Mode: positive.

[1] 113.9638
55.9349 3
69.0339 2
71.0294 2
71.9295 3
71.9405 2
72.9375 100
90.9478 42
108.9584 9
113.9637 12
Probably not a sample metabolite as such: iron adduct ion, FeC2H4NO+. tR 170 s.

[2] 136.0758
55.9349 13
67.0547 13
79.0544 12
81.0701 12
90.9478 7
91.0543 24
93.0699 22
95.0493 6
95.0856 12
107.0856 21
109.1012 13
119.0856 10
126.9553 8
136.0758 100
Ion formula C8H10NO+; adduct and structure open. tR 170 s.

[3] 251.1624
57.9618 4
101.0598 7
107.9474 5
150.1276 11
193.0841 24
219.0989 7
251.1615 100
Likely formula C13H24O3 ([M+Na]+, ion C13H24NaO3+). This scan alone may not settle the call. tR 170 s.
Peak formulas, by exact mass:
- 251.1615 = precursor
- 193.0841 = C9H14NaO3+ (loss of C4H10)
- 101.0598 = C5H9O2+ (loss of C8H15NaO)
Candidates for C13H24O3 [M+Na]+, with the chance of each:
- 0.24 menthyl lactate, CC1CCC(C(C)C)C(OC(=O)C(C)O)C1
- 0.76 none of these

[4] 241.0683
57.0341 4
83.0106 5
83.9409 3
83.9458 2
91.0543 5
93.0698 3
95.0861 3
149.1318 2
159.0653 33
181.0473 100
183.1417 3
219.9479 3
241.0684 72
[M+Na]+ of C9H14O6, probably triacetin, CC(=O)OCC(COC(C)=O)OC(C)=O. tR 173 s.
Peak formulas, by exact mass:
- 241.0684 = precursor
- 181.0473 = C7H10NaO4+ (loss of C2H4O2)
- 159.0653 = C7H11O4+ (loss of C2H3NaO2)
- 91.0543 = C7H7+ (loss of C2H7NaO6)
- 83.0106 = C2H4NaO2+ (loss of C7H10O4)
- 57.0341 = C3H5O+ (loss of C6H9NaO5)
Candidates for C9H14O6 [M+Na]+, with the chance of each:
- 0.89 triacetin, CC(=O)OCC(COC(C)=O)OC(C)=O
- 0.11 none of these

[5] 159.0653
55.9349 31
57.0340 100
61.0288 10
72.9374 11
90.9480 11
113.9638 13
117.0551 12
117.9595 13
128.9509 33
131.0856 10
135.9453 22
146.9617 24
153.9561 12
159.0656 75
Tentative composition C7H11O4+. Possibly formed in the source. tR 175 s.

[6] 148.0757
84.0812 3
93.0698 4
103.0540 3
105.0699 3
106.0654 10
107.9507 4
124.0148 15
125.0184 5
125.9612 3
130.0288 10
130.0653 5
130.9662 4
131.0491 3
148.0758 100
Ion formula C9H10NO+; adduct and structure open. tR 176 s.

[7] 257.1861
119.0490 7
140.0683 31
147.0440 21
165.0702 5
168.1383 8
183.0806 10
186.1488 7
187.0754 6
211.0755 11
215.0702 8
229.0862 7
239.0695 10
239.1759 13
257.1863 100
Tentative composition C13H25N2O3+. This scan alone may not settle the call. tR 180 s.

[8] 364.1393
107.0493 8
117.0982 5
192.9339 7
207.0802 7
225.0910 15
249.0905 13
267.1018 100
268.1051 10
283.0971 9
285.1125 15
Likely formula C18H18O7 ([M+NH4]+, ion C18H22NO7+). This scan alone may not settle the call. tR 181 s.
Peak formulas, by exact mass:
- 285.1125 = C17H17O4+ (loss of CH5NO3)
- 283.0971 = C17H15O4+ (loss of CH7NO3)
- 267.1018 = C17H15O3+ (loss of CH7NO4)
- 249.0905 = C17H13O2+ (loss of CH9NO5)
- 225.0910 = C15H13O2+ (loss of C3H9NO5)
- 207.0802 = C15H11O+ (loss of C3H11NO6)
- 107.0493 = C7H7O+
Candidates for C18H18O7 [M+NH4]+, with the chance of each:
- 0.10 Inumakilactone B, C=CC1OC(=O)C=C2C3(C)C4OC4C(O)C4(C)C(=O)OC(C43)C3OC213
- 0.03 Icacenone, O=C1CC2C(CC3OC(=O)C4C3C23COC4(O)C(O)C3)c2occc21
- 0.03 O=C(O)CCCC1=C(CCCC(=O)O)C(=O)c2c(O)cccc2C1=O
- 0.84 none of these

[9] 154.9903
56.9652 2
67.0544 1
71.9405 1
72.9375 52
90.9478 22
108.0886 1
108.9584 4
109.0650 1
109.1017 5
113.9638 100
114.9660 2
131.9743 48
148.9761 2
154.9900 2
Reads as inorganic or metal-containing ion. tR 182 s.

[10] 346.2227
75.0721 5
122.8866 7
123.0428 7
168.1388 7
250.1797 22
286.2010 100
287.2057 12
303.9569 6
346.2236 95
Likely formula C17H31NO6 ([M+H]+, ion C17H32NO6+). tR 182 s.
Peak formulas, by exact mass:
- 346.2236 = precursor
- 286.2010 = C15H28NO4+ (loss of C2H4O2)
- 250.1797 = C15H24NO2+ (loss of C2H8O4)
- 168.1388 = C10H18NO+ (loss of C7H14O5)

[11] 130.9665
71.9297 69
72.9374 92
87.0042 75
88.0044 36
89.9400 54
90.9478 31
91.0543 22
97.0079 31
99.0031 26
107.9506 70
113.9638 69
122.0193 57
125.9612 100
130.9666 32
Probably not a sample metabolite as such: iron adduct ion, FeC2H5NO2+. tR 182 s.

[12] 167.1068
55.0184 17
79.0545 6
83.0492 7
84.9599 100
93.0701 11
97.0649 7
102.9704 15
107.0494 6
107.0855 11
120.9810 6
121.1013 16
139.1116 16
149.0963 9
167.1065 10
Ion formula C10H15O2+; adduct and structure open. Much of the strong signal is not assigned to this ion. tR 183 s.

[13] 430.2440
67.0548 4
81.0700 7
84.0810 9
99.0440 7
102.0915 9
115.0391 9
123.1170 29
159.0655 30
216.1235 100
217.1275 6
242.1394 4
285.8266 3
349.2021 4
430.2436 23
[M+H]+ of C21H35NO8, probably COC(=O)CCC(=O)OCCN1C(C)(C)CC(OC(=O)CCC(=O)OC)CC1(C)C. Class: Carboxylic acids and derivatives. tR 185 s.
Peak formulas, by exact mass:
- 430.2436 = precursor
- 242.1394 = C12H20NO4+ (loss of C9H16O4)
- 216.1235 = C10H18NO4+
- 159.0655 = C7H11O4+ (piece *CCOC(=O)CCC(=O)OC)
- 123.1170 = C9H15+
- 115.0391 = C5H7O3+ (piece *C(=O)CCC(=O)OC)
- 102.0915 = C5H12NO+
- 99.0440 = C5H7O2+
- 84.0810 = C5H10N+ tetrahydropyridinium (piperidine type)
- 81.0700 = C6H9+
Candidates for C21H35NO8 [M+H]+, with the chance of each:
- 0.78 COC(=O)CCC(=O)OCCN1C(C)(C)CC(OC(=O)CCC(=O)OC)CC1(C)C
- 0.22 none of these

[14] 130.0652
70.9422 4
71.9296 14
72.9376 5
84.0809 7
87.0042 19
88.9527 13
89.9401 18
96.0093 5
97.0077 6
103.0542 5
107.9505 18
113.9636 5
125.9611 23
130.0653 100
Tentative composition C9H8N+. Much of the strong signal is not assigned to this ion. tR 188 s.

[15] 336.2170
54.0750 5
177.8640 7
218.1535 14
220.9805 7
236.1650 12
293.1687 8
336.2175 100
Likely formula C19H29NO4 ([M+H]+, ion C19H30NO4+). tR 190 s.

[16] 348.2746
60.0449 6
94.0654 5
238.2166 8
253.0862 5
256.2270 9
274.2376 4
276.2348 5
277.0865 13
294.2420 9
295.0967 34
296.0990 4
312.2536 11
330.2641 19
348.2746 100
Likely formula C18H37NO5 ([M+H]+, ion C18H38NO5+). tR 190 s.

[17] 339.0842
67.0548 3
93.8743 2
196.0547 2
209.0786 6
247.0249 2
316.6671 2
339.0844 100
Tentative composition C17H16NaO6+. tR 191 s.

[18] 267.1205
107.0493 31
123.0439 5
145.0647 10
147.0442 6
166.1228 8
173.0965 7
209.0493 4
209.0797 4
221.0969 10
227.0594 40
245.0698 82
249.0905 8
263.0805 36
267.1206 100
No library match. No confident formula. By mass alone: 123.0439 C7H7O2+. tR 191 s.

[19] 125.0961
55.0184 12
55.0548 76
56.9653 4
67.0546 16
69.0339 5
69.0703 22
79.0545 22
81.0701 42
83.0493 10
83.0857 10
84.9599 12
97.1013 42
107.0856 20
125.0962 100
Likely formula C8H12O ([M+H]+, ion C8H13O+). tR 192 s.
Peak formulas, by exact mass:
- 125.0962 = precursor
- 107.0856 = C8H11+ (loss of H2O)
- 97.1013 = C7H13+ (loss of CO)
- 83.0857 = C6H11+ (loss of C2H2O)
- 83.0493 = C5H7O+ (loss of C3H6)
- 81.0701 = C6H9+ (loss of C2H4O)
- 79.0545 = C6H7+ (loss of C2H6O)
- 69.0703 = C5H9+ (loss of C3H4O)
- 69.0339 = C4H5O+ (loss of C4H8)
- 67.0546 = C5H7+ (loss of C3H6O)
- 55.0548 = C4H7+ (loss of C4H6O)
- 55.0184 = C3H3O+ (loss of C5H10)

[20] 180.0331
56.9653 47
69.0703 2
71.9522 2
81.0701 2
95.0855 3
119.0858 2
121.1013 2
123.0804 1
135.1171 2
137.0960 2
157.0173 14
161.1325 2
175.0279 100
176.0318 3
Probably not a sample metabolite as such: calcium adduct ion, CaC7H10NO2+. tR 193 s.

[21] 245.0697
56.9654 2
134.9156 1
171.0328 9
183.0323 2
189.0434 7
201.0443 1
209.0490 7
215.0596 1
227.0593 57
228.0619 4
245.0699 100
Reads as metal adduct ion. tR 193 s.

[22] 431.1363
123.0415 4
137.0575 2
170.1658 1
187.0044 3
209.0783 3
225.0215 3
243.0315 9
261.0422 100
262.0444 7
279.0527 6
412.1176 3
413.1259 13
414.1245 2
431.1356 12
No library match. Formula candidates: C18H24N4NaO5S+, score 0.09. Mass differences fit H2O to 413.1259. tR 193 s.

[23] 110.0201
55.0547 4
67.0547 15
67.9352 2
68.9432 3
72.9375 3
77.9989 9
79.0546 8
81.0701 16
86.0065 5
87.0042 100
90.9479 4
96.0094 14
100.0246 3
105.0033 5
Probably not a sample metabolite as such: magnesium adduct ion, MgC2H4N3O+. This scan alone may not settle the call. tR 196 s.

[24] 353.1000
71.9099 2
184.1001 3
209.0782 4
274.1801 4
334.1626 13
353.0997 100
Ion formula C18H18NaO6+; adduct and structure open. Another ion of the same compound would help confirm this. tR 197 s.

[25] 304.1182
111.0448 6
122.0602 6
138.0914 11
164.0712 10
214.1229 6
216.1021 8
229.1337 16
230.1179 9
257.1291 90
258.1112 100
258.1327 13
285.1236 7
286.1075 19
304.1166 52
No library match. No confident formula. Mass differences fit H2O to 286.1075. By mass alone: 138.0914 C8H12NO+, 122.0602 C7H8NO+. tR 201 s.

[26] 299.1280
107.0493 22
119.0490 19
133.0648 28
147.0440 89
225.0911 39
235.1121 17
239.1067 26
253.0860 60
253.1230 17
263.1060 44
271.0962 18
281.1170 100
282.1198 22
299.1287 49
[M+H]+ of C18H18O4, probably Enterolactone, O=C1OCC(Cc2cccc(O)c2)C1Cc1cccc(O)c1. tR 201 s.
Peak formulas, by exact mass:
- 299.1287 = precursor
- 281.1170 = C18H17O3+ (loss of H2O)
- 271.0962 = C16H15O4+ (loss of C2H4)
- 263.1060 = C18H15O2+ (loss of 2 H2O)
- 253.1230 = C17H17O2+ (loss of CH2O2)
- 253.0860 = C16H13O3+ (loss of C2H6O)
- 239.1067 = C16H15O2+ (loss of C2H4O2)
- 235.1121 = C17H15O+ (loss of CH2O2 + H2O)
- 225.0911 = C15H13O2+ (loss of C3H6O2)
- 147.0440 = C9H7O2+ (loss of C9H12O2)
- 133.0648 = C9H9O+ (loss of C9H10O3)
- 119.0490 = C8H7O+ (loss of C10H12O3)
- 107.0493 = C7H7O+ (piece *Cc1cccc(O)c1)
Candidates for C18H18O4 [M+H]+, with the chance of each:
- 0.73 Enterolactone, O=C1OCC(Cc2cccc(O)c2)C1Cc1cccc(O)c1
- 0.27 none of these

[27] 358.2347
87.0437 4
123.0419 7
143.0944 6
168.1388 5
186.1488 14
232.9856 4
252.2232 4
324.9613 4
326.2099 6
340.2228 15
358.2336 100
Tentative composition C17H32N3O5+. This scan alone may not settle the call. tR 201 s.
Peak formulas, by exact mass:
- 358.2336 = precursor
- 340.2228 = C17H30N3O4+ (loss of H2O)
- 186.1488 = C10H20NO2+ (loss of C7H12N2O3)
- 168.1388 = C10H18NO+ (loss of C7H14N2O4)
- 123.0419 = C5H5N3O+•
- 87.0437 = C4H7O2+

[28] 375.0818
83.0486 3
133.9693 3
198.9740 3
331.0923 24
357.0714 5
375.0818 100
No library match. Formula candidates: C18H16FN2O4S+, score 0.62. Top candidate: [M+H]+ of C18H15FN2O4S. Under C18H16FN2O4S+: fragments: 357.0714 C18H14FN2O3S+, 331.0923 C17H16FN2O2S+, 83.0486 C5H7O+. Mass differences fit H2O to 357.0714, CO2 to 331.0923. tR 202 s.

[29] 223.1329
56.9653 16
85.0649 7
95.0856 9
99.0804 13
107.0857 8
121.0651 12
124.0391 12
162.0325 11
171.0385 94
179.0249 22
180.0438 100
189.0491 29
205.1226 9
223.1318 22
Ion formula C13H19O3+; adduct and structure open. This scan alone may not settle the call. Much of the strong signal is not assigned to this ion. tR 202 s.

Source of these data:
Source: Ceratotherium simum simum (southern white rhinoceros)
Acquired on: Q Exactive
Health: healthy
Material: feces
Sex: female
Setting: zoo
Latitude and longitude as deposited: 32.88 N, 117.23 W
Extract: methanol-water (1:1)
Method: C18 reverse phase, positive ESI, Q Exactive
Data set: SD Zoo - Rhino fecal samples 2019
Keywords: Rhino, fecal
MassIVE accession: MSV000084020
